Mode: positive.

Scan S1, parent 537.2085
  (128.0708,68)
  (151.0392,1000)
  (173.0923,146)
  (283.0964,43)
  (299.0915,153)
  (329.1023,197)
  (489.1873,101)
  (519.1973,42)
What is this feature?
Peaks explained: 489.1873 C24H29N2O9+, 329.1023 C18H17O6+, 299.0915 C17H15O5+, 173.0923 C7H13N2O3+, 151.0392 C8H7O3+, 128.0708 C6H10NO2+. Likely formula C25H32N2O11 ([M+H]+, ion C25H33N2O11+). Collision energy 27.5.
Chance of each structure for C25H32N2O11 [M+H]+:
- COc1cc(C(O)C(CO)Oc2ccc(C(=O)NC(CCC(=O)NCCO)C(=O)O)cc2OC)ccc1O (in silico) 0.13
- other 0.87

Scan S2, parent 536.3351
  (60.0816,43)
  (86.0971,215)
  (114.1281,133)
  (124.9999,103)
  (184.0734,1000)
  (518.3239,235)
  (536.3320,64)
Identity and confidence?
Neutral losses: H2O to 518.3239. Fragment formulas: 518.3239 C26H49NO7P+, 184.0734 C5H15NO4P+, 114.1281 C7H16N+, 86.0971 C5H12N+. A weak lead: LPC 18:2;O, C26H50NO8P, [M+H]+. Collision energy 27.5.

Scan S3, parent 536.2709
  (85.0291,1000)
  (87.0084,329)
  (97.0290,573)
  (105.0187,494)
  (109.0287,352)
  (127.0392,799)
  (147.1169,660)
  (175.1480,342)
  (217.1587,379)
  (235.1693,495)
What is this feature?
Fragment formulas: 235.1693 C15H23O2+, 147.1169 C11H15+, 127.0392 C6H7O3+, 105.0187 C3H5O4+, 97.0290 C5H5O2+, 85.0291 C4H5O2+. Likely formula C24H38O12 ([M+NH4]+, ion C24H42NO12+). Collision energy 27.5.

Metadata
Species named by the depositors: Selaginella moellendorffii
MS platform: Q Exactive
Data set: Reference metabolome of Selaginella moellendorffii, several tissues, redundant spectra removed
